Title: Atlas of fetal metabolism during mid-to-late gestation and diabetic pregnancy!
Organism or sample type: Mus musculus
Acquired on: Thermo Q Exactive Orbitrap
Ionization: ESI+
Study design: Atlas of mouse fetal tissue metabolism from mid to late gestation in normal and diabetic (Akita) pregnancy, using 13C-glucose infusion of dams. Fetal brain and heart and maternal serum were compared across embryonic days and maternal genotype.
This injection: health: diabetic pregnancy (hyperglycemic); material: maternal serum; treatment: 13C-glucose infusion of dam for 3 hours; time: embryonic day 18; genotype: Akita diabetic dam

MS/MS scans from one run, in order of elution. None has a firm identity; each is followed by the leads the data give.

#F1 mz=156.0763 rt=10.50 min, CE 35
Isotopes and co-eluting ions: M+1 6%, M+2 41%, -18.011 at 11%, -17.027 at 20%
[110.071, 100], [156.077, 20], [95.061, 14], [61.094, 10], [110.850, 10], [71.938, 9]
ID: Ion C6H10N3O2+, likely [M+H]+ of C6H9N3O2; structure open.
Candidates for C6H9N3O2 [M+H]+, with the chance of each: histidine, NC(Cc1c[nH]cn1)C(=O)O (0.38); 2-amino-1,3-diazabicyclo[3.2.0]hept-2-ene-7-carboxylic acid, NC1=NCC2CC(C(=O)O)N12 (0.06); Cc1ncc(N)n1CC(=O)O (in silico) (0.05); other (0.51)
Annotated peaks: 95.061: C5H7N2+ (CH3NO2 lost); 110.071: C5H8N3+ (CH2O2 lost); 156.077: precursor

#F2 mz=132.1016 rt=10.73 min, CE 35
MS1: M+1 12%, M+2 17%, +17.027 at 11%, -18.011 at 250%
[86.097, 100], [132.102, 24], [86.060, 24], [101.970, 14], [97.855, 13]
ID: Ion C6H14NO2+, likely [M+H]+ of C6H13NO2; structure open. Likely class: Carboxylic acids and derivatives.
Candidates for C6H13NO2 [M+H]+, with the chance of each: Leucine, CC(C)CC(N)C(=O)O (0.19); Isoleucine, CCC(C)C(N)C(=O)O (0.03); other (0.78)
Annotated peaks: 86.060: C4H8NO+ (C2H6O lost); 86.097: C5H12N+ (CH2O2 lost); 132.102: precursor

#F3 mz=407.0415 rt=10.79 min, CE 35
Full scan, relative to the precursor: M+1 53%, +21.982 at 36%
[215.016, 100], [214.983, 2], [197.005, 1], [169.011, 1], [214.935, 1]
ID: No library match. No formula scored well.

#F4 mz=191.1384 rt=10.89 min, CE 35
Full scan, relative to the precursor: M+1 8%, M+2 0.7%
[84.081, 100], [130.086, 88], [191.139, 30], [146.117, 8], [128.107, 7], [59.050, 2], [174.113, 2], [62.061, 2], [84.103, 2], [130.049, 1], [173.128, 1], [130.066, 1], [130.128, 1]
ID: [M+H]+ of C8H18N2O3, probably 2-amino-6-(2-hydroxyethylamino)hexanoic acid, NC(CCCCNCCO)C(=O)O. Likely class: Carboxylic acids and derivatives.
Candidates for C8H18N2O3 [M+H]+, with the chance of each: 2-amino-6-(2-hydroxyethylamino)hexanoic acid, NC(CCCCNCCO)C(=O)O (0.74); other (0.26)
Annotated peaks: 84.081: C5H10N+ (C3H9NO3 lost); 128.107: C7H14NO+ (CH5NO2 lost); 130.086: C6H12NO2+ (piece *CCCCC(N)C(=O)O); 146.117: C7H16NO2+ (CH3NO lost); 191.139: precursor

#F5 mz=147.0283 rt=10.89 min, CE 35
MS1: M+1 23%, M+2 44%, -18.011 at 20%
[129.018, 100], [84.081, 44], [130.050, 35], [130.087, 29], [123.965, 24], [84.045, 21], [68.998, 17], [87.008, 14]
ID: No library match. No formula scored well. Neutral losses: H2O to 129.018, C2H4O2 to 87.008. Fragments with one fitting formula: 87.008 C3H3O3+, 84.045 C4H6NO+.

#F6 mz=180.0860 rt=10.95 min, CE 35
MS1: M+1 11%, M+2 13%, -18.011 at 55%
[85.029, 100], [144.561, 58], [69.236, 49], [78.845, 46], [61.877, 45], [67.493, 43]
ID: Ion formula C6H14NO5+; adduct and structure open. A better scan would help confirm this. Much of the strong signal is not assigned to this ion.

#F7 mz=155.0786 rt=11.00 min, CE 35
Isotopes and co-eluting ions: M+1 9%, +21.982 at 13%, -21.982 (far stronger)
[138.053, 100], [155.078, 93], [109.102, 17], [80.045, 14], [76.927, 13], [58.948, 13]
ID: Best ion formula, uncertain: C5H12N2NaO2+.
Candidates for C5H12N2O2 [M+Na]+, with the chance of each: Ornithine, NCCCC(N)C(=O)O (0.15); other (0.85)
Annotated peaks: 138.053: C5H9NNaO2+ (NH3 lost); 155.078: precursor

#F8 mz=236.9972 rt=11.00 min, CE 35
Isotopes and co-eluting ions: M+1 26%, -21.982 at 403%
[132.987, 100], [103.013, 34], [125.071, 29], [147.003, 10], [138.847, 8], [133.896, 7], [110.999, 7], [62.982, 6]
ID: Likely inorganic or metal-containing ion.
